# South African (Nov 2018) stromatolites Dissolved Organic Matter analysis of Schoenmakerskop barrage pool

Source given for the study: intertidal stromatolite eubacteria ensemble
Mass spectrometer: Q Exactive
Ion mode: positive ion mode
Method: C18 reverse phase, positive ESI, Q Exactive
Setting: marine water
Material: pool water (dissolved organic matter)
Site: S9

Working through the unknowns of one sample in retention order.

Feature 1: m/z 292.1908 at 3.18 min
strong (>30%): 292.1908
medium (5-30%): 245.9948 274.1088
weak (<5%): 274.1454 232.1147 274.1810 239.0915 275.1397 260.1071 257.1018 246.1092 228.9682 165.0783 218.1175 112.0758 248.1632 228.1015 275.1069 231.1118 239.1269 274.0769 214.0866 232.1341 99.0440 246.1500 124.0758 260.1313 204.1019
Losses from the precursor: H2O to 274.1810. By mass alone: 124.0758 C7H10NO+, 112.0758 C6H10NO+, 99.0440 C5H7O2+. Formula: undetermined. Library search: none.

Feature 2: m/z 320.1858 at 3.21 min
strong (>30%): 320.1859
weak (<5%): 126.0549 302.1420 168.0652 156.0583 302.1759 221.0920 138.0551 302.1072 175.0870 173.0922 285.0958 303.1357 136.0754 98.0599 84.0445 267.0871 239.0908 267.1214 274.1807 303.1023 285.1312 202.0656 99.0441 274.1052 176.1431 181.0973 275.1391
Tentative composition C18H26NO4+. A better scan would help confirm this. (p = 0.86).
Peaks: 320.1859: C18H26NO4+ (precursor) | 302.1759: C18H24NO3+ (loss of H2O) | 274.1807: C17H24NO2+ (loss of CH2O2) | 176.1431: C12H18N+ | 168.0652: C8H10NO3+ | 138.0551: C7H8NO2+ | 136.0754: C8H10NO+ | 126.0549: C6H8NO2+ | 99.0441: C5H7O2+ | 98.0599: C5H8NO+ | 84.0445: C4H6NO+

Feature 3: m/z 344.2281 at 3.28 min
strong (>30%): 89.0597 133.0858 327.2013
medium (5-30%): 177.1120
Likely heptaethylene glycol, OCCOCCOCCOCCOCCOCCOCCO (C14H30O8, [M+NH4]+). Likely class: Organooxygen compounds. (p = 0.80).
Possible structures for C14H30O8 [M+NH4]+ (probability): heptaethylene glycol, OCCOCCOCCOCCOCCOCCOCCO (0.80) | none of these (0.20)
Peaks: 327.2013: C14H31O8+ (loss of NH3) | 177.1120: C8H17O4+ (*CCOCCOCCOCCO) | 133.0858: C6H13O3+ (*CCOCCOCCO) | 89.0597: C4H9O2+ (*CCOCCO)

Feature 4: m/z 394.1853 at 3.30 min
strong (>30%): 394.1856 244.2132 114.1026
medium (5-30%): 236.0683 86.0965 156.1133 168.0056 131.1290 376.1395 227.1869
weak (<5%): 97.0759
By mass alone: 156.1133 C7H14N3O+, 131.1290 C5H15N4+, 114.1026 C5H12N3+, 97.0759 C5H9N2+, 86.0965 C5H12N+. Often a marker: 86.0965 (leucine or isoleucine immonium); isomers are possible. Tentative formulas, best first: C14H29N5O6P+, score 0.11. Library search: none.

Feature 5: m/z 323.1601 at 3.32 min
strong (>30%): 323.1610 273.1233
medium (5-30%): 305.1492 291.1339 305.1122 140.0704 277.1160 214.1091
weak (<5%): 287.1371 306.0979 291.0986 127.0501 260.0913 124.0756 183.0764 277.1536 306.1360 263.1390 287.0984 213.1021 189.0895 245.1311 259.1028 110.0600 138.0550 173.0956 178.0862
Tentative composition C16H23N2O5+. (p = 0.81).
Peaks: 323.1610: C16H23N2O5+ (precursor) | 305.1492: C16H21N2O4+ (loss of H2O) | 291.1339: C15H19N2O4+ (loss of CH4O) | 273.1233: C15H17N2O3+ (loss of CH6O2) | 263.1390: C14H19N2O3+ (loss of C2H4O2) | 260.0913: C14H14NO4+ (loss of C2H9NO) | 213.1021: C13H13N2O+ | 183.0764: C8H11N2O3+ | 178.0862: C10H12NO2+ | 173.0956: C12H13O+ | 140.0704: C7H10NO2+ | 138.0550: C7H8NO2+ | 127.0501: C5H7N2O2+ | 124.0756: C7H10NO+ | 110.0600: C6H8NO+

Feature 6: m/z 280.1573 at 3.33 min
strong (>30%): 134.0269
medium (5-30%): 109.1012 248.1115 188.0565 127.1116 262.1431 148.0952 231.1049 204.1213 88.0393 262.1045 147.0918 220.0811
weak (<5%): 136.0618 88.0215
By mass alone: 147.0918 C9H11N2+, 127.1116 C8H15O+, 109.1012 C8H13+, 88.0393 C3H6NO2+. Tentative formulas, best first: C12H26NO4S+, score 0.08. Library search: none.

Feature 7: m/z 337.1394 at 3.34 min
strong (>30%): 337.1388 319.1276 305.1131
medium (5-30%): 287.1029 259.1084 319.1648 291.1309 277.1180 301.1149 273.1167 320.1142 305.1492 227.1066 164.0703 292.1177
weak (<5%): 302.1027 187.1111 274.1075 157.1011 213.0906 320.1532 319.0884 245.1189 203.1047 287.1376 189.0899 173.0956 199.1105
Composition C16H21N2O6+; not identified further. (p = 0.95).
Peaks: 337.1388: C16H21N2O6+ (precursor) | 305.1131: C15H17N2O5+ (loss of CH4O) | 302.1027: C16H16NO5+ (loss of H2O + NH3) | 292.1177: C15H18NO5+ (loss of CH3NO) | 287.1029: C15H15N2O4+ (loss of CH6O2) | 277.1180: C14H17N2O4+ (loss of C2H4O2) | 274.1075: C15H16NO4+ (loss of CH5NO2) | 259.1084: C14H15N2O3+ (loss of C2H6O3) | 227.1066: C15H15O2+ | 213.0906: C14H13O2+ | 187.1111: C13H15O+ | 173.0956: C12H13O+ | 164.0703: C9H10NO2+ | 157.1011: C12H13+

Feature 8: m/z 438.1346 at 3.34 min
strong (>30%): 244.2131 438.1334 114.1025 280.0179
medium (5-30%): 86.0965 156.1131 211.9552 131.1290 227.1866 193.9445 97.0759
By mass alone: 156.1131 C7H14N3O+, 131.1290 C5H15N4+, 114.1025 C5H12N3+, 97.0759 C5H9N2+, 86.0965 C5H12N+. Often a marker: 86.0965 (leucine or isoleucine immonium); isomers are possible. Formula: undetermined. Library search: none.

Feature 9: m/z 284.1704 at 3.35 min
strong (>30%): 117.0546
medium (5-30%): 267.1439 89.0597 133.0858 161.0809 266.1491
[M+NH4]+ of C11H22O7; best candidate, uncertain: COC(=O)COCCOCCOCCOCCO. Likely class: Carboxylic acids and derivatives. (p = 0.69).
Possible structures for C11H22O7 [M+NH4]+ (probability): COC(=O)COCCOCCOCCOCCO (0.69) | none of these (0.31)
Peaks: 267.1439: C11H23O7+ (loss of NH3) | 133.0858: C6H13O3+ | 117.0546: C5H9O3+ | 89.0597: C4H9O2+

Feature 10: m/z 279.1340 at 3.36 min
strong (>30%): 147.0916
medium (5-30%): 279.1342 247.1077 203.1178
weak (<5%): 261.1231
[M+H]+ of C14H18N2O4; best candidate, uncertain: alpha-ribazole, Cc1cc2ncn(C3OC(CO)C(O)C3O)c2cc1C. Likely class: Nucleoside and nucleotide analogues. (p = 0.70).
Possible structures for C14H18N2O4 [M+H]+ (probability): alpha-ribazole, Cc1cc2ncn(C3OC(CO)C(O)C3O)c2cc1C (0.70) | none of these (0.30)
Peaks: 279.1342: C14H19N2O4+ (precursor) | 261.1231: C14H17N2O3+ (loss of H2O) | 247.1077: C13H15N2O3+ (loss of CH4O) | 203.1178: C12H15N2O+ (loss of C2H4O3) | 147.0916: C9H11N2+

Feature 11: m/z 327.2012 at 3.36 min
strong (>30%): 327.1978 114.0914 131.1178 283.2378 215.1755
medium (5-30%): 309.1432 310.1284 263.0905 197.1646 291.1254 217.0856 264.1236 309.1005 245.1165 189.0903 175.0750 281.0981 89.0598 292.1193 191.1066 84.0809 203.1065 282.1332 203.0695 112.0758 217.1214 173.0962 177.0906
By mass alone: 131.1178 C6H15N2O+, 114.0914 C6H12NO+, 112.0758 C6H10NO+, 89.0598 C4H9O2+, 84.0809 C5H10N+. Formula: undetermined. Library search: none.

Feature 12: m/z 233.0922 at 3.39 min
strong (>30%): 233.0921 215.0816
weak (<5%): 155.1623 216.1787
Ion C12H13N2O3+, likely [M+H]+ of C12H12N2O3; structure open. (p = 0.83).
Possible structures for C12H12N2O3 [M+H]+ (probability): nalidixic acid, CCn1cc(C(=O)O)c(=O)c2ccc(C)nc21 (0.25) | COc1ccc2nc3n(c(=O)c2c1)CCC3O (0.07) | none of these (0.68)
Peaks: 233.0921: C12H13N2O3+ (precursor) | 215.0816: C12H11N2O2+ (loss of H2O)

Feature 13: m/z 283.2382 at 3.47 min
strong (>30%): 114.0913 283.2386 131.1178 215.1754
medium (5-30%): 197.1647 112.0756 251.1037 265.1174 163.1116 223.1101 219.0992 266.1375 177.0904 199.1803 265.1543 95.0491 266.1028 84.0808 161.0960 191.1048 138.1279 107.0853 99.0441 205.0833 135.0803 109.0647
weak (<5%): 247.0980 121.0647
Tentative composition C16H31N2O2+. (p = 0.51).
Peaks: 283.2386: C16H31N2O2+ (precursor) | 215.1754: C11H23N2O2+ (loss of C5H8) | 199.1803: C11H23N2O+ (loss of C5H8O) | 197.1647: C11H21N2O+ (loss of C5H10O) | 138.1279: C9H16N+ | 135.0803: C9H11O+ | 131.1178: C6H15N2O+ | 121.0647: C8H9O+ | 114.0913: C6H12NO+ | 112.0756: C6H10NO+ | 109.0647: C7H9O+ | 107.0853: C8H11+ | 99.0441: C5H7O2+ | 95.0491: C6H7O+ | 84.0808: C5H10N+

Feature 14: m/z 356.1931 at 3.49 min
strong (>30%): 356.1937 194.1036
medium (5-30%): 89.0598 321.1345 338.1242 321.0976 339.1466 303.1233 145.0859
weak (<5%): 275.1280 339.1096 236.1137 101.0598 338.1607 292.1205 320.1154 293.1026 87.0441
By mass alone: 145.0859 C7H13O3+, 101.0598 C5H9O2+, 89.0598 C4H9O2+. Often a marker: 89.0598 (polyethylene glycol unit); isomers are possible. Formula: undetermined. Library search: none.

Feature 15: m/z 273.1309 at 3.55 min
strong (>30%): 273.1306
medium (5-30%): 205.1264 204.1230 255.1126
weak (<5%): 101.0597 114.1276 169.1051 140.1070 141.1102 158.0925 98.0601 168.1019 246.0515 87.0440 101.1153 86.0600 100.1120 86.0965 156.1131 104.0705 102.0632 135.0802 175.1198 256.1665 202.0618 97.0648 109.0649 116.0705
Composition C11H22NaO6+; not identified further. This ion alone may not settle the call.
